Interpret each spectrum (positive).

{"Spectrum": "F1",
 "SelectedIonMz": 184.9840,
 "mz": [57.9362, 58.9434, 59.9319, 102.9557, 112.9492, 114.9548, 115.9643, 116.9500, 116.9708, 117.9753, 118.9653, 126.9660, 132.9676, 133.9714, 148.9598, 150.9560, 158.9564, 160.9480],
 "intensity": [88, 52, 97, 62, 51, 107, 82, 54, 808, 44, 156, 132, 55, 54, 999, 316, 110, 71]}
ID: Reads as inorganic or metal-containing ion. Elutes at 11.9 min.

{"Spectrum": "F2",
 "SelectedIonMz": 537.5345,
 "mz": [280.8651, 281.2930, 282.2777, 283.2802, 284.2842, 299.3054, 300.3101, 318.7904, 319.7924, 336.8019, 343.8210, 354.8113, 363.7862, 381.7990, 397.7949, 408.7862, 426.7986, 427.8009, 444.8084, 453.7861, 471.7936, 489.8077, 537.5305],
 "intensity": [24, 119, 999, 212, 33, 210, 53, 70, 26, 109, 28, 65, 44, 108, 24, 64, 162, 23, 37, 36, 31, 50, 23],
 "ion": ["", "C18H37N2+", "C18H36NO+", "", "", "C18H39N2O+", "", "", "", "", "", "", "", "", "", "", "", "", "", "", "", "", "C34H69N2O2+ precursor"]}
ID: [M+H]+ of C34H68N2O2; a weak lead is N-[2-(hexadecanoylamino)ethyl]hexadecanamide, CCCCCCCCCCCCCCCC(=O)NCCNC(=O)CCCCCCCCCCCCCCC or something close to it. Class: Fatty Acyls. Elutes at 11.4 min.
Ranked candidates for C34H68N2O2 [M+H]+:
  N-[2-(hexadecanoylamino)ethyl]hexadecanamide, CCCCCCCCCCCCCCCC(=O)NCCNC(=O)CCCCCCCCCCCCCCC: 0.66
  none of these: 0.34

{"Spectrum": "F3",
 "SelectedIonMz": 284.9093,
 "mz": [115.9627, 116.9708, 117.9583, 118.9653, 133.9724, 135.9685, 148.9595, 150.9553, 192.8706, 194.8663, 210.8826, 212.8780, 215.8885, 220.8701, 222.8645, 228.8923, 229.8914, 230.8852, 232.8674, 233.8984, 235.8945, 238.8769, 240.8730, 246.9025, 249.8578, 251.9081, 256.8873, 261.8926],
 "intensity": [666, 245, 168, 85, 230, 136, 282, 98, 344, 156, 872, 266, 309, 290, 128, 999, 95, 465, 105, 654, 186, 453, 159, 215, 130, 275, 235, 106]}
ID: Reads as inorganic or metal-containing ion. Elutes at 10.9 min.

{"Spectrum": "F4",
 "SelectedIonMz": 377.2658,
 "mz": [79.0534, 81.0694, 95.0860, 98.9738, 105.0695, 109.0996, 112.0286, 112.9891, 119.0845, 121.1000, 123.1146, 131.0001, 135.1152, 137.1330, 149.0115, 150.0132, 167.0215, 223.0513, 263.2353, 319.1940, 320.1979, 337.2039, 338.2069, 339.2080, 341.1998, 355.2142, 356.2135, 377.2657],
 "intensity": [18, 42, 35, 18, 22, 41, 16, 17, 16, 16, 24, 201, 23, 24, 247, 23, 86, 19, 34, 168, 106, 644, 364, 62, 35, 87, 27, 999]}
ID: The ion is C21H38NaO4+. This ion alone may not settle the call. Much of the strong signal is not assigned to this ion. Elutes at 7.7 min.

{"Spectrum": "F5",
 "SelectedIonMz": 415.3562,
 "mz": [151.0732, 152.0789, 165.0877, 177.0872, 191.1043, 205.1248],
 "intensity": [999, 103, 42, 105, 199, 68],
 "ion": ["C9H11O2+", "", "", "", "C12H15O2+", ""]}
ID: Likely formula C28H46O2 ([M+H]+, ion C28H47O2+). Elutes at 8.7 min.
Ranked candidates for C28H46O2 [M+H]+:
  CC(C)=CCCC(C)CCCC(C)CCCC1(C)CCc2cc(O)c(C)c(C)c2O1: 0.19
  CC(C)=CCCC(C)CCCC(C)CCCC1(C)CCc2c(C)c(O)cc(C)c2O1: 0.13
  none of these: 0.68

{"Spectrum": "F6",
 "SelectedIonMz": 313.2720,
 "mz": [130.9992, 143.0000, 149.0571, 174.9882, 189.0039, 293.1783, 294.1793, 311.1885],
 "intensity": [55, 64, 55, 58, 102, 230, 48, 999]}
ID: Tentative composition C19H37O3+. This scan alone may not settle the call. Much of the strong signal is not assigned to this ion. Elutes at 7.9 min.

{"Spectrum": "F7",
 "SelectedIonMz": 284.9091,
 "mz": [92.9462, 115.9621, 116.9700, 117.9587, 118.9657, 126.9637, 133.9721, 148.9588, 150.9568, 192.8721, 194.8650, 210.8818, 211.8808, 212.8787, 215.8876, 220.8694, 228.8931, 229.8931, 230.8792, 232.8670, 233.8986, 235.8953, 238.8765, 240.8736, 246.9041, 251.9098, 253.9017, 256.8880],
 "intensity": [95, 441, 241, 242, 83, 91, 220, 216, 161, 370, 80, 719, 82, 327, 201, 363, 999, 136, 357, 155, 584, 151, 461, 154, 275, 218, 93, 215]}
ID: Reads as inorganic or metal-containing ion. Elutes at 11.5 min.

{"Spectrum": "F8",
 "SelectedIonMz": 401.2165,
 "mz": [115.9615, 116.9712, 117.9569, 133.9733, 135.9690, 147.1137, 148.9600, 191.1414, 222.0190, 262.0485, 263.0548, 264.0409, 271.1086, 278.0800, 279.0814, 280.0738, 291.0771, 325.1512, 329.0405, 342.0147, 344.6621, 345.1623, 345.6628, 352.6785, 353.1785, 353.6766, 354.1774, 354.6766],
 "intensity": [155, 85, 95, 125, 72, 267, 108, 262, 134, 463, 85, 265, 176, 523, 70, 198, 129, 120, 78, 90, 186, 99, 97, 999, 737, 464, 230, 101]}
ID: Reads as metal adduct ion. Elutes at 11.4 min.

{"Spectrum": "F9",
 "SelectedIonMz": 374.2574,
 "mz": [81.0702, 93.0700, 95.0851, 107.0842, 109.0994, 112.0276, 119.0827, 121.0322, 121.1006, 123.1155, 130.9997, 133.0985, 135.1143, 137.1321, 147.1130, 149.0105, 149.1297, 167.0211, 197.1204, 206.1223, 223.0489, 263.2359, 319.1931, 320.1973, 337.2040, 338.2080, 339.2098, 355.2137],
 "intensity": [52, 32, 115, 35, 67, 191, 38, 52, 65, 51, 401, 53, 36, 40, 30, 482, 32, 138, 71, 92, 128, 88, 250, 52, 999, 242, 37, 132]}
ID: Small ions: 123.1155 C9H15+, 121.1006 C9H13+, 95.0851 C7H11+, 81.0702 C6H9+. Elutes at 7.6 min.

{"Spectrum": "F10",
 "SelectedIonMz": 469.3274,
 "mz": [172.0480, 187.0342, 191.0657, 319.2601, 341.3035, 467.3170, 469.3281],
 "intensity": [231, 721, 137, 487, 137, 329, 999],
 "ion": ["C9H9NaO2+•", "C9H8NaO3+", "C9H12NaO3+", "", "C21H41O3+", "", "C28H46NaO4+ precursor"]}
ID: Likely formula C28H46O4 ([M+Na]+, ion C28H46NaO4+). Class: Prenol lipids. This ion alone may not settle the call. Elutes at 8.4 min.

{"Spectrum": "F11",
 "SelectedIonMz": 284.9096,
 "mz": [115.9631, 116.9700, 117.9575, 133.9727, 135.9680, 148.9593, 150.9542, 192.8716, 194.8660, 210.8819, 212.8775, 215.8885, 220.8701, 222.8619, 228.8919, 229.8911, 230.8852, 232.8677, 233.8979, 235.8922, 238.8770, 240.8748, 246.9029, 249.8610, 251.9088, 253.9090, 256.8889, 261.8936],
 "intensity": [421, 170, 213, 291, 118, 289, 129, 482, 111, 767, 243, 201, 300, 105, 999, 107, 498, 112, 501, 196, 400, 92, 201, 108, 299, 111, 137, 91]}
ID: Reads as inorganic or metal-containing ion. Elutes at 10.4 min.

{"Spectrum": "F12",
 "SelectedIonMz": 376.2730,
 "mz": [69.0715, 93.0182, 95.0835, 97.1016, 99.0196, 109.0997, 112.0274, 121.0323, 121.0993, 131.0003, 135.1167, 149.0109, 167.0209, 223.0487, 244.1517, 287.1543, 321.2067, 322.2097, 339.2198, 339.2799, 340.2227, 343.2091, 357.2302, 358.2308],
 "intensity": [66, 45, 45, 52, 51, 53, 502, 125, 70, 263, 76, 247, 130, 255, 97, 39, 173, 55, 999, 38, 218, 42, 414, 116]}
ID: Small ions: 135.1167 C10H15+, 109.0997 C8H13+. Elutes at 8.0 min.

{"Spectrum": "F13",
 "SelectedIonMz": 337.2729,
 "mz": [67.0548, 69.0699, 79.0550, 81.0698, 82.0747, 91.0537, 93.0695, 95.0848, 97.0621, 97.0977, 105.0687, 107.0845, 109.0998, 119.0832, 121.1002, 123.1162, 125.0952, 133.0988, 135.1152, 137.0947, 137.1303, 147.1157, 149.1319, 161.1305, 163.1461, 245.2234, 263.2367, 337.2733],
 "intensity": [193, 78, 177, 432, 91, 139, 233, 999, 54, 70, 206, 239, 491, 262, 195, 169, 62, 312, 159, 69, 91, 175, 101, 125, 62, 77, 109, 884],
 "ion": ["C5H7+", "C5H9+", "", "C6H9+", "", "C7H7+", "C7H9+", "C7H11+", "", "", "C8H9+", "C8H11+", "C8H13+", "", "C9H13+", "C9H15+", "C8H13O+", "", "C10H15+", "C9H13O+", "C10H17+", "C11H15+", "C11H17+", "C12H17+", "C12H19+", "C18H29+", "C18H31O+", "C21H37O3+ precursor"]}
ID: Tentatively the lipid MG 18:2 (C21H38O4, [M+H-H2O]+). Elutes at 7.6 min.

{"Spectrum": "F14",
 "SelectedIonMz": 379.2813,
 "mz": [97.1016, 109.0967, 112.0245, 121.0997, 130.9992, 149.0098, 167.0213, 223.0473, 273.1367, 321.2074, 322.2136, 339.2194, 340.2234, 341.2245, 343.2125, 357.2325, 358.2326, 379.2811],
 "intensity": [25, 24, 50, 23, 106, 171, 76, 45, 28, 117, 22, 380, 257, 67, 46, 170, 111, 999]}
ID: The ion is C21H40NaO4+. This ion alone may not settle the call. Much of the strong signal is not assigned to this ion. Elutes at 8.1 min.

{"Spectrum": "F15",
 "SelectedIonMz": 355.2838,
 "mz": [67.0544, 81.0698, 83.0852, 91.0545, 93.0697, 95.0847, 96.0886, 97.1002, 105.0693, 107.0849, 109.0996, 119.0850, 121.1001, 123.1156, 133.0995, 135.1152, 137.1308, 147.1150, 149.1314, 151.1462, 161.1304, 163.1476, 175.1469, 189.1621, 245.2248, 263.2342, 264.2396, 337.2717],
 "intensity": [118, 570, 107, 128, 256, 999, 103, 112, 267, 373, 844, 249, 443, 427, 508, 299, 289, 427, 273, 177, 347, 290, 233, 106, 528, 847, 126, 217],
 "ion": ["C5H7+", "C6H9+", "C6H11+", "C7H7+", "C7H9+", "C7H11+", "", "C7H13+", "C8H9+", "C8H11+", "C8H13+", "C9H11+", "C9H13+", "C9H15+", "C10H13+", "C10H15+", "C10H17+", "C11H15+", "C11H17+", "C11H19+", "C12H17+", "C12H19+", "C13H19+", "C14H21+", "C18H29+", "C18H31O+", "", "C21H37O3+"]}
ID: Likely formula C21H38O4 ([M+H]+, ion C21H39O4+). Elutes at 7.7 min.

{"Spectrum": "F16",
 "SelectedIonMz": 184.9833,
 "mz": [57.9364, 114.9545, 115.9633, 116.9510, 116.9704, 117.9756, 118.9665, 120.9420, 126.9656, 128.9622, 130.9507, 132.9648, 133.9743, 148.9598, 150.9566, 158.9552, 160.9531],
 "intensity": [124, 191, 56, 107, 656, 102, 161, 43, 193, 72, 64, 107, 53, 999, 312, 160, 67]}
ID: Reads as inorganic or metal-containing ion. Elutes at 10.9 min.

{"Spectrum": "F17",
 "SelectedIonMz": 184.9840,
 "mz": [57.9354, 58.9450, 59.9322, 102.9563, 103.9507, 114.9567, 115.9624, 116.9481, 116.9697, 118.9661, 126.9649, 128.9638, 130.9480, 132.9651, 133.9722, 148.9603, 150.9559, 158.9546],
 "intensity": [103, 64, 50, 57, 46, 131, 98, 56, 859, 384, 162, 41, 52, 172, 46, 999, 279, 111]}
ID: Reads as inorganic or metal-containing ion. Elutes at 11.4 min.

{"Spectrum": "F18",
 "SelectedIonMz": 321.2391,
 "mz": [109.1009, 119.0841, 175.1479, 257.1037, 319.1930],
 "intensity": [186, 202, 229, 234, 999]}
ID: Small ions: 119.0841 C9H11+, 109.1009 C8H13+. Elutes at 8.1 min.

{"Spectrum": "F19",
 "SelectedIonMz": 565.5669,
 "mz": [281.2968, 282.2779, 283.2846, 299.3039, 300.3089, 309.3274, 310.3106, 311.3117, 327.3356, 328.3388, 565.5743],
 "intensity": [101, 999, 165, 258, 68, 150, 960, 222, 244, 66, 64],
 "ion": ["", "C18H36NO+", "", "C18H39N2O+", "", "", "", "", "C20H43N2O+", "", ""]}
ID: [M+H]+ of C36H72N2O2; probably N-[2-(hexadecanoylamino)ethyl]octadecanamide, CCCCCCCCCCCCCCCCCC(=O)NCCNC(=O)CCCCCCCCCCCCCCC or a near isomer. Elutes at 9.5 min.
Ranked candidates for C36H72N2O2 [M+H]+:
  N-[2-(hexadecanoylamino)ethyl]octadecanamide, CCCCCCCCCCCCCCCCCC(=O)NCCNC(=O)CCCCCCCCCCCCCCC: 0.73
  none of these: 0.27

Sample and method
Source: Mus musculus
Acquired on: impact
Method: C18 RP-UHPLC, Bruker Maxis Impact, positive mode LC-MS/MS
